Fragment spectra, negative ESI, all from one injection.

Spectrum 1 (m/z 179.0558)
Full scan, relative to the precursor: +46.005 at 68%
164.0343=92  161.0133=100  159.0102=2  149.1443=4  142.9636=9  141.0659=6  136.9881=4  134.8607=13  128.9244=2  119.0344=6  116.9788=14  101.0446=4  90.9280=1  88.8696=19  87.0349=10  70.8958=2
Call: Best ion formula, uncertain: C6H11O6-. Much of the strong signal is not assigned to this ion. RT = 5229 s Collision energy 35.

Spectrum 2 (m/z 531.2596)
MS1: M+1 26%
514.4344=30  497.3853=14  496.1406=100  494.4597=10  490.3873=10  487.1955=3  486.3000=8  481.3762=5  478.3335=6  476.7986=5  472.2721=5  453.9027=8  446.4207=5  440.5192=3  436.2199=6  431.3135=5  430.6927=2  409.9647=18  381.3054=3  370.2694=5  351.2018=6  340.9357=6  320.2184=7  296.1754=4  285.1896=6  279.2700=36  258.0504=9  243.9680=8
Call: Best ion formula, uncertain: C29H39O9-. Much of the strong signal is not assigned to this ion. RT = 5233 s Collision energy 35.

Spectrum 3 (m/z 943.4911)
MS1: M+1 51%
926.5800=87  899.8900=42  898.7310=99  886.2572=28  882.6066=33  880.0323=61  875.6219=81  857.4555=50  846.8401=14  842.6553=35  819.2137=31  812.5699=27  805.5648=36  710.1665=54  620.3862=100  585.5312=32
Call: Best ion formula, uncertain: C47H75O19-. Much of the strong signal is not assigned to this ion. RT = 5236 s Collision energy 35.

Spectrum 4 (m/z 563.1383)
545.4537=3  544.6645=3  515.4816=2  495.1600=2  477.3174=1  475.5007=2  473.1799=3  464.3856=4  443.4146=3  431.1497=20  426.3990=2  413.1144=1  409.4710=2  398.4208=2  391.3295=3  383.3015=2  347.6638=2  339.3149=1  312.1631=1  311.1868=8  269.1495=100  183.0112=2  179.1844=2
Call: Best ion formula, uncertain: C26H27O14-. This scan alone may not settle the call. Much of the strong signal is not assigned to this ion. The spectrum may be mixed. RT = 5240 s Collision energy 35.

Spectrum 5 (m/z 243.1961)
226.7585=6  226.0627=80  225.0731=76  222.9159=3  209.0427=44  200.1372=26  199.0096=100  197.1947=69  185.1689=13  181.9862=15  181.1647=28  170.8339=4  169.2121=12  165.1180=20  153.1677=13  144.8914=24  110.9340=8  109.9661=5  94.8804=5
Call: Ion C14H27O3-, likely [M-H]- of C14H28O3; structure open. Much of the strong signal is not assigned to this ion. RT = 5242 s Collision energy 35.

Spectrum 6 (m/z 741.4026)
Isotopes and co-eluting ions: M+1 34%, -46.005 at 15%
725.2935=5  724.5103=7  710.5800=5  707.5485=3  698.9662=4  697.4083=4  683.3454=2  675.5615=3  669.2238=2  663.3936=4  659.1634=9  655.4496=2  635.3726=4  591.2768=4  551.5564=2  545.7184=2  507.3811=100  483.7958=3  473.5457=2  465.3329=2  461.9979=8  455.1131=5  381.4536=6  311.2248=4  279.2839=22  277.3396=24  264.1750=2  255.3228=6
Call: Best ion formula, uncertain: C38H61O14-. This scan alone may not settle the call. RT = 5247 s Collision energy 35.

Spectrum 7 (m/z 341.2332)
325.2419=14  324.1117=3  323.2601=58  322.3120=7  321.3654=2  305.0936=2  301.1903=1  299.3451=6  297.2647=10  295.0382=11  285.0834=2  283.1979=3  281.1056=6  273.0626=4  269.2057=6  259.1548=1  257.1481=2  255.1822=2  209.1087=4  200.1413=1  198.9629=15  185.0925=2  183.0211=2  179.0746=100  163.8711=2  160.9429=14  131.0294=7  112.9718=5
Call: Best ion formula, uncertain: C19H33O5-. Much of the strong signal is not assigned to this ion. The spectrum may be mixed. RT = 5252 s Collision energy 35.

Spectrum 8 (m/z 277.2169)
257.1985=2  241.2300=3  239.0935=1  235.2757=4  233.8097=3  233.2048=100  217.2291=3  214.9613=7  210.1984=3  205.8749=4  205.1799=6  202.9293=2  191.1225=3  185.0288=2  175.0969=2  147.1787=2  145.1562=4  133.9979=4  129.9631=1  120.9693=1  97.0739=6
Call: Best ion formula, uncertain: C18H29O2-. This ion alone may not settle the call. Much of the strong signal is not assigned to this ion. RT = 5263 s Collision energy 35.

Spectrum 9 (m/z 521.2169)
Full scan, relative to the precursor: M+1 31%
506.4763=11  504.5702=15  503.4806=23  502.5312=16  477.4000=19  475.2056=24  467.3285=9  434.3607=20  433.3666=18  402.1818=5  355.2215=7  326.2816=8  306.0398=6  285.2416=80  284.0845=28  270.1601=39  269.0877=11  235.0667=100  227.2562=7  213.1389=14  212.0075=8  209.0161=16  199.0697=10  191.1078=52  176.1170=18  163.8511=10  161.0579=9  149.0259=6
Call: Unassigned. RT = 5267 s Collision energy 35.

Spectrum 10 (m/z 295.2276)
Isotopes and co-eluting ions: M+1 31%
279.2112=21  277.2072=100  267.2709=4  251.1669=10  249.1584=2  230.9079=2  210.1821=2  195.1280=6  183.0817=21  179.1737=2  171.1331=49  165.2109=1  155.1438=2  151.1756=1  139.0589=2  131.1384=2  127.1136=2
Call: Best ion formula, uncertain: C18H31O3-. This scan alone may not settle the call. Much of the strong signal is not assigned to this ion. RT = 5288 s Collision energy 35.

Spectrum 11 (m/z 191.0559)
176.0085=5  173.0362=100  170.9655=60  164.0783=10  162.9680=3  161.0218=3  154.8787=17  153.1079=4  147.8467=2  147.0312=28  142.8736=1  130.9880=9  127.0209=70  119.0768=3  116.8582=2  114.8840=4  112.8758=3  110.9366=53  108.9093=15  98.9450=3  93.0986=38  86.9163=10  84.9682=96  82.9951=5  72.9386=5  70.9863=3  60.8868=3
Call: Best ion formula, uncertain: C7H11O6-. Much of the strong signal is not assigned to this ion. The spectrum may be mixed. RT = 5289 s Collision energy 35.

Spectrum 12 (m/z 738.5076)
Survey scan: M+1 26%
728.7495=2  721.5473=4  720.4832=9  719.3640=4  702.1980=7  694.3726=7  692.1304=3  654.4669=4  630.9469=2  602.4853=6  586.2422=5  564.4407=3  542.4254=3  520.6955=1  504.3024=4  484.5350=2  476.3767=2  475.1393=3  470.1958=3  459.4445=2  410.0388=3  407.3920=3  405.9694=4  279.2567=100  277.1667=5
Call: Best ion formula, uncertain: C41H73NO8P-. This scan alone may not settle the call. Confidence 0.78. RT = 5292 s Collision energy 35.

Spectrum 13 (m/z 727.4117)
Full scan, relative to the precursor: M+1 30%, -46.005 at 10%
709.4724=14  699.2383=5  691.0333=6  683.6939=2  681.4048=100[C33H61O14-]  680.5840=20  663.2663=8  651.1710=5  640.2394=2  635.7291=1  613.8076=1  547.0475=5  539.1998=2  512.9839=4  501.5327=3  489.5251=2  451.5102=2  440.7767=2  431.2904=4  427.3006=2  421.3115=2  414.9727=1  413.1241=4  403.4489=4  397.3204=7  308.7556=5  296.3521=2  268.9977=2
Call: Best ion formula, uncertain: C34H63O16-. Confidence 0.57. RT = 5308 s Collision energy 35.

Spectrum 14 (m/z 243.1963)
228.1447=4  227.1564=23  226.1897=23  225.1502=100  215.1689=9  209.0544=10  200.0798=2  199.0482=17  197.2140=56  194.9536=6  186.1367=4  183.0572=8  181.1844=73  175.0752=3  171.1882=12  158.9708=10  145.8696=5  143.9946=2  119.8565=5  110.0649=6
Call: Best ion formula, uncertain: C14H27O3-. Much of the strong signal is not assigned to this ion. RT = 5311 s Collision energy 35.

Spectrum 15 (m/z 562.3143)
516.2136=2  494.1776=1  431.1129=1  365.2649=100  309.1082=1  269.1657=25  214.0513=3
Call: Candidate ion formulas, none certain: C29H44N3O8- (score 0.19, explains 83%). The spectrum may be mixed. RT = 5323 s Collision energy 35.

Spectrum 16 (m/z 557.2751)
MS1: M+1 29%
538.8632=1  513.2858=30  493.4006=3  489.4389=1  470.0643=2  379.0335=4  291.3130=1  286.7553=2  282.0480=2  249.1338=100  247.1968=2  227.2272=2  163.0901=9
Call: Losses from the precursor: CO2 to 513.2858. Candidate ion formulas, none certain: C25H42N4O8P- (score 0.43, explains 61%); C24H46O12P- (score 0.14, explains 61%). RT = 5327 s Collision energy 35.

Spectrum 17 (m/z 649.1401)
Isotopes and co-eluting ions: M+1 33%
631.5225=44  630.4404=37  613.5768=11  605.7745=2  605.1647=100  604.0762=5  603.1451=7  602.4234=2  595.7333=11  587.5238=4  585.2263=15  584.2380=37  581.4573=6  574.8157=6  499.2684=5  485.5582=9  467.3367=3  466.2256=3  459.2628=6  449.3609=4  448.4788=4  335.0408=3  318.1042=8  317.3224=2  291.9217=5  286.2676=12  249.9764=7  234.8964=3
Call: Best ion formula, uncertain: C29H29O17-. Much of the strong signal is not assigned to this ion. RT = 5330 s Collision energy 35.

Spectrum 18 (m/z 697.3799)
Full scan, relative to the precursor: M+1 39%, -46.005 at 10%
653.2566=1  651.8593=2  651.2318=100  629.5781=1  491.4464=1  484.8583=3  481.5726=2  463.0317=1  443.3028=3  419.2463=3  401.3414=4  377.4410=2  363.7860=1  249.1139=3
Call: Best ion formula, uncertain: C36H57O13-. Much of the strong signal is not assigned to this ion. RT = 5338 s Collision energy 35.

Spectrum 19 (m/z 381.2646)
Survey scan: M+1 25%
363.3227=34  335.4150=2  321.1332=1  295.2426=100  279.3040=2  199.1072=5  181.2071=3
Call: Best ion formula, uncertain: C22H37O5-. RT = 5361 s Collision energy 35.

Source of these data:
Listed for the study as a whole: Petroselinum crispum, blank sample
Instrument: LTQ-FT (Thermo Fisher Scientific)
Run details: cultivar: Paramount; organism: Petroselinum crispum; treatment: cultivation shelf grown
Data set: LC-MS analysis of parsley
